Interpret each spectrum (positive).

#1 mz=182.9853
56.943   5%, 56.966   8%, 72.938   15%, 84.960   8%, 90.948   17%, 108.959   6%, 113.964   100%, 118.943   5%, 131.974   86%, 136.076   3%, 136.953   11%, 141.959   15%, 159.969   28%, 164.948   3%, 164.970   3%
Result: Likely inorganic or metal-containing ion. Confidence 0.80. Observed at 4.3 min.

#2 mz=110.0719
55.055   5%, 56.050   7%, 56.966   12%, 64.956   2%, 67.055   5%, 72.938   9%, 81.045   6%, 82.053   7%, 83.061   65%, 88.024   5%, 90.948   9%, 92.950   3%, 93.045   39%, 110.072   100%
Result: Ion C5H8N3+, likely [M+H]+ of C5H7N3; structure open. Confidence 0.87. Observed at 4.3 min.
Annotated peaks: 55.055: C4H7+; 56.050: C3H6N+; 81.045: C4H5N2+; 83.061: C4H7N2+; 93.045: C5H5N2+; 110.072: precursor

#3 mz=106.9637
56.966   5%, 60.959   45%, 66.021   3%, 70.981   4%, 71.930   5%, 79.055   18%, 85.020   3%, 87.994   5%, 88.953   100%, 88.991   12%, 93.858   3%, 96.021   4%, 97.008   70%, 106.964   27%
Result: Mass differences fit H2O to 88.953, CH2O2 to 60.959. Observed at 4.3 min.

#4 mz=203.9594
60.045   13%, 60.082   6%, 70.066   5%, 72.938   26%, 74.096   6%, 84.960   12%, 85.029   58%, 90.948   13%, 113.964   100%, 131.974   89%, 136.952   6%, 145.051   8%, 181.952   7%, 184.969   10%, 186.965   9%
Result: Likely inorganic or metal-containing ion. Confidence 0.80. Observed at 4.3 min.

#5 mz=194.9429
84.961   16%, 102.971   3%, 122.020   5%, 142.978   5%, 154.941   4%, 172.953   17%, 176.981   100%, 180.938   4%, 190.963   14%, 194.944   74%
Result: Likely inorganic or metal-containing ion. Confidence 0.80. Observed at 4.4 min.

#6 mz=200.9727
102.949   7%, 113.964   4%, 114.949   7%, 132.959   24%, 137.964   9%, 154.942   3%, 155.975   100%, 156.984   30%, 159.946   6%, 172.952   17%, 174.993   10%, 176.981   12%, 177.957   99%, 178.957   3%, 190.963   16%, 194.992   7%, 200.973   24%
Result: Likely inorganic or metal-containing ion. Confidence 0.80. Observed at 4.4 min.

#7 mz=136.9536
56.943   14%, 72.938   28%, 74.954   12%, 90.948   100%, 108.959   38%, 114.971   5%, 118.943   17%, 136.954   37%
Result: Likely inorganic or metal-containing ion. Confidence 0.80. Observed at 4.4 min.

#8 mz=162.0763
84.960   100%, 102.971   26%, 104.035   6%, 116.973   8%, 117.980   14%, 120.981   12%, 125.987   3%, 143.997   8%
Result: Best ion formula, uncertain: C6H12NO4+. Much of the strong signal is not assigned to this ion. Observed at 4.4 min.

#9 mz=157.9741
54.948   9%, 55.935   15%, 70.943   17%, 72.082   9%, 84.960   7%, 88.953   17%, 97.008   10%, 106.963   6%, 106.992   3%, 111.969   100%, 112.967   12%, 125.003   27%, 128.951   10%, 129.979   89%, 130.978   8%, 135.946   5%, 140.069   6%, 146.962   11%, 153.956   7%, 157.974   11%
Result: Likely inorganic or metal-containing ion. Confidence 0.80. Observed at 4.4 min.

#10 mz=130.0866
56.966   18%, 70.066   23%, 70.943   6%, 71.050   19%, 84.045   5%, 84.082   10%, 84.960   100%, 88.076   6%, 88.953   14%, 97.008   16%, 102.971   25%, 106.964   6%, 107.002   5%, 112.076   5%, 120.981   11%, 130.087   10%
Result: Best ion formula, uncertain: C6H12NO2+. This spectrum alone may not be enough to confirm it. Much of the strong signal is not assigned to this ion. Observed at 4.4 min.

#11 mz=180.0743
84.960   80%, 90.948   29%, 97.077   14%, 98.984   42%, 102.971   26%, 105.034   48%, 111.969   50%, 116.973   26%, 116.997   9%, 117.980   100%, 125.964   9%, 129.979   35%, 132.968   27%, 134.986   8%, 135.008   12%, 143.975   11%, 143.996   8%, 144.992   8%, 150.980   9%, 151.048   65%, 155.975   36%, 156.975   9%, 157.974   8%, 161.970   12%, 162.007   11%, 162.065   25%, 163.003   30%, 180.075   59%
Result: Mass differences fit H2O to 162.065. Fragments with one fitting formula: 97.077 C5H9N2+. Observed at 4.4 min.

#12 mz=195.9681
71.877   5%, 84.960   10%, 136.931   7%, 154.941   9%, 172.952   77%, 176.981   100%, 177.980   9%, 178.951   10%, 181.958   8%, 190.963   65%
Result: Likely inorganic or metal-containing ion. Confidence 0.80. Observed at 4.4 min.

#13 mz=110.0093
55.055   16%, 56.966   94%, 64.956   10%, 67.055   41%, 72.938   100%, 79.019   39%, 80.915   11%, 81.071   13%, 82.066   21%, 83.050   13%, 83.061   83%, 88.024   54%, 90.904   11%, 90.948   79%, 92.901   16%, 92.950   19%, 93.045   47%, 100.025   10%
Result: Not annotated. Observed at 4.4 min.

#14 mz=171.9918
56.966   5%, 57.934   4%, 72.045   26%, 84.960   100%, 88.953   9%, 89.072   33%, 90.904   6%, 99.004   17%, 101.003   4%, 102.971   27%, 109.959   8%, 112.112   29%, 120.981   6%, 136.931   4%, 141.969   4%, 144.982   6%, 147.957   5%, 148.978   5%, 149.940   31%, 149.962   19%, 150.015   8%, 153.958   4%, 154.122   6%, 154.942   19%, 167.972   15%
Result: Likely inorganic or metal-containing ion. Confidence 0.80. Observed at 4.4 min.

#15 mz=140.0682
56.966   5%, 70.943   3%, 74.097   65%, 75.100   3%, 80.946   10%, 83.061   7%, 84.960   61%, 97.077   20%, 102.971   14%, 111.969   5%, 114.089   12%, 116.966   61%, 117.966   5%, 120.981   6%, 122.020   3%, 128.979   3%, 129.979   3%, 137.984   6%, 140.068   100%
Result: Composition C5H11NNaO2+; not identified further. This ion alone may not settle the call. Much of the strong signal is not assigned to this ion. Observed at 4.5 min.

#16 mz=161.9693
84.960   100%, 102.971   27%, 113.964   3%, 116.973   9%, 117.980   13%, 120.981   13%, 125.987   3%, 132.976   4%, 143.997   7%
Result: Likely inorganic or metal-containing ion. Confidence 0.80. Observed at 4.5 min.

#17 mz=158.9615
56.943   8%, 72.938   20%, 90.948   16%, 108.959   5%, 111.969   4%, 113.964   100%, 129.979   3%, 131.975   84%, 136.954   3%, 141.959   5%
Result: Likely inorganic or metal-containing ion. Confidence 0.80. Observed at 4.5 min.

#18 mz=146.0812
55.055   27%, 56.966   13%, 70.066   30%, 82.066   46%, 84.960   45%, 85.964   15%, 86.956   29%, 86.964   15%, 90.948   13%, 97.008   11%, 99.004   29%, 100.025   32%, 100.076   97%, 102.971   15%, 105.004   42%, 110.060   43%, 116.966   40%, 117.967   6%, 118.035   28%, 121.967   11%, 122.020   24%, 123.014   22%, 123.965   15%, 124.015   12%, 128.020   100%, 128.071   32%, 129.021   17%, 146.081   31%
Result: Ion C6H12NO3+, likely [M+H]+ of C6H11NO3; structure open. Much of the strong signal is not assigned to this ion. Observed at 4.5 min.

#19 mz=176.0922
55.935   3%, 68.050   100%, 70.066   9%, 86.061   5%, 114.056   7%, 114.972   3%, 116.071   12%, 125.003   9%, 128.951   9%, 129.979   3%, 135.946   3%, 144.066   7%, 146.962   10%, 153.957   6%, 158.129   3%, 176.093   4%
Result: Ion C7H14NO4+, likely [M+H]+ of C7H13NO4; structure open. Likely class: Carboxylic acids and derivatives. Confidence 0.84. Observed at 4.5 min.
Annotated peaks: 68.050: C4H6N+; 70.066: C4H8N+; 86.061: C4H8NO+; 114.056: C5H8NO2+; 116.071: C5H10NO2+; 144.066: C6H10NO3+; 176.093: precursor
Candidates for C7H13NO4 [M+H]+, with the chance of each: 4-(methoxymethoxy)pyrrolidine-2-carboxylic acid, COCOC1CNC(C(=O)O)C1: 46%; not listed: 54%

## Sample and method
Sample origin: Equus caballus
Study design: Plasma from Arabian horses with equine metabolic syndrome (obesity, hyperinsulinemia) and matched controls was profiled by untargeted LC-MS to find metabolic markers. Groups are control, EMS and EMS treated.
Run details: health: equine metabolic syndrome (EMS treated group); material: blood plasma; method: dd-MS2 acquisition
Study: Metabolomics Workbench ST000244 - GNPS - Metabolomic Diagnosis in Horse
